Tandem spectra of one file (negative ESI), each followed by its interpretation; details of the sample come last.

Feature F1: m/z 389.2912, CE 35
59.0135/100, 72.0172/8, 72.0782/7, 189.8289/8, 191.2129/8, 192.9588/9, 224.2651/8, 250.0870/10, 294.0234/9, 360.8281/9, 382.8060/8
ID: Tentative composition C21H41O6-. Eluted at 12.5 min.
Peaks:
  59.0135 C2H3O2-

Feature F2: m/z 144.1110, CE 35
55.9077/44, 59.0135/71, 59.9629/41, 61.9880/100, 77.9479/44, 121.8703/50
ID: Tentative composition C8H15O2-. What was isolated is the M+1 isotope of that ion. Eluted at 12.5 min.

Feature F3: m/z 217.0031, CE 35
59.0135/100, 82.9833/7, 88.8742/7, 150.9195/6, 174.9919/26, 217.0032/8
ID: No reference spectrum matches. Formula: undetermined. Mass differences fit C2H2O to 174.9919. Eluted at 12.5 min.

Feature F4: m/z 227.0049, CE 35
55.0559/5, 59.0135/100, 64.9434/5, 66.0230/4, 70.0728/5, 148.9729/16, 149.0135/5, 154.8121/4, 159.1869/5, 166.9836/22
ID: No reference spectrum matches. Candidate ion formulas, none certain: C6H11O5S2- (55% of fragment height). Mass differences fit C2H4O2 to 166.9836. Eluted at 12.5 min.

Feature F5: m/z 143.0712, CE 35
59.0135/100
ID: Likely formula C7H12O3 ([M-H]-, ion C7H11O3-). This scan alone may not settle the call. The spectrum may be mixed. Eluted at 12.5 min.
Peaks:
  59.0135 C2H3O2- loss of C5H8O

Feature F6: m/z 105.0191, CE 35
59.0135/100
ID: Composition C3H5O4-; not identified further. This scan alone may not settle the call. Eluted at 12.5 min.
Peaks:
  59.0135 C2H3O2- loss of CH2O2

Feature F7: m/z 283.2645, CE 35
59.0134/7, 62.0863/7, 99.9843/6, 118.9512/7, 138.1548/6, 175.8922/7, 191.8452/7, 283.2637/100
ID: Tentative composition C18H35O2-. Eluted at 12.5 min.

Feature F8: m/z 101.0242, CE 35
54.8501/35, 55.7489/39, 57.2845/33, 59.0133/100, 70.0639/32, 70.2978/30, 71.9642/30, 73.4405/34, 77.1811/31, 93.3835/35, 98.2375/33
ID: Composition C4H5O3-; not identified further. This scan alone may not settle the call. Much of the strong signal is not assigned to this ion. Eluted at 12.5 min.

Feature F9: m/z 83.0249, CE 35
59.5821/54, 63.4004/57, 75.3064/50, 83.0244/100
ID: Tentative composition C3H3N2O-. This scan alone may not settle the call. Much of the strong signal is not assigned to this ion. Eluted at 12.5 min.

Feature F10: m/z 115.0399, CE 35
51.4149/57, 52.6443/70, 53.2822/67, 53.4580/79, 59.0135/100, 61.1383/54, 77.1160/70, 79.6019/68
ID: Composition C5H7O3-; not identified further. This scan alone may not settle the call. Much of the strong signal is not assigned to this ion. The spectrum may be mixed. Eluted at 12.5 min.

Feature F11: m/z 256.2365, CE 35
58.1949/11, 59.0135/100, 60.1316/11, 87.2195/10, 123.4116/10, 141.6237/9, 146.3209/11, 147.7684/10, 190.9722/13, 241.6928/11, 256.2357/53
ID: Likely formula C16H32O2 ([M-H]-, ion C16H31O2-). Class: Fatty Acyls. What was isolated is the M+1 isotope of that ion. Eluted at 12.5 min.

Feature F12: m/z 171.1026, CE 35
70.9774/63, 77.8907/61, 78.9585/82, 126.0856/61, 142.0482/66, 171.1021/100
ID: Tentative composition C9H15O3-. This scan alone may not settle the call. Much of the strong signal is not assigned to this ion. Eluted at 12.5 min.

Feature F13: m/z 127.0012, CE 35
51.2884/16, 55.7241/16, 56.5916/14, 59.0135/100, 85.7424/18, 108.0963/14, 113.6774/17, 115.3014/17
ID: Tentative composition C3H4NaO4-. Another ion of the same compound would help confirm this. Eluted at 12.5 min.

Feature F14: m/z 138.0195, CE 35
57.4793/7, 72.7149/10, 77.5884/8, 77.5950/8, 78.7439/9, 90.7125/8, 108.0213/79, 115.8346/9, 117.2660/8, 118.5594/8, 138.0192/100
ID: Composition C6H4NO3-; not identified further. This scan alone may not settle the call. Eluted at 12.6 min.

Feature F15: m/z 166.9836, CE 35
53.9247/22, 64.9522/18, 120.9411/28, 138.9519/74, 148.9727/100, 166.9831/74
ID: Likely inorganic or metal-containing ion. Eluted at 12.6 min.

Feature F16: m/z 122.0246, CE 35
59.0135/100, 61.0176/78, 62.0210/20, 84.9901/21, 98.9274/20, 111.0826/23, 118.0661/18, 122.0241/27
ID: Composition C6H4NO2-; not identified further. This scan alone may not settle the call. Eluted at 12.6 min.

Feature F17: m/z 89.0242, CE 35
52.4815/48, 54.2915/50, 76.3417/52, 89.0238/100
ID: Composition C3H5O3-; not identified further. May be an in-source fragment. Much of the strong signal is not assigned to this ion. Eluted at 12.6 min.

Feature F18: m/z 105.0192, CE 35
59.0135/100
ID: Composition C3H5O4-; not identified further. This scan alone may not settle the call. Eluted at 12.6 min.
Peaks:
  59.0135 C2H3O2- loss of CH2O2

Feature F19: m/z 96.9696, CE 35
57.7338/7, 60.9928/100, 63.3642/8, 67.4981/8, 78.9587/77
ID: Likely formula CH3ClO3 ([M-H]-, ion CH2ClO3-). This scan alone may not settle the call. Eluted at 12.6 min.
Peaks:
  60.9928 CHO3- loss of HCl
  78.9587 CClO2- loss of H2O
Ranked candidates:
  21% chloromethanetriol, OC(O)(O)Cl as [M-H]-
  6% Carbonic acid, O=C(O)O as [M+Cl]-
  73% other

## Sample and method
Species: Vibrio cholerae
Instrument: Thermo Fusion Orbitrap
Method: hilic neg
Material: bacterial cells
Strain: N16961 background
This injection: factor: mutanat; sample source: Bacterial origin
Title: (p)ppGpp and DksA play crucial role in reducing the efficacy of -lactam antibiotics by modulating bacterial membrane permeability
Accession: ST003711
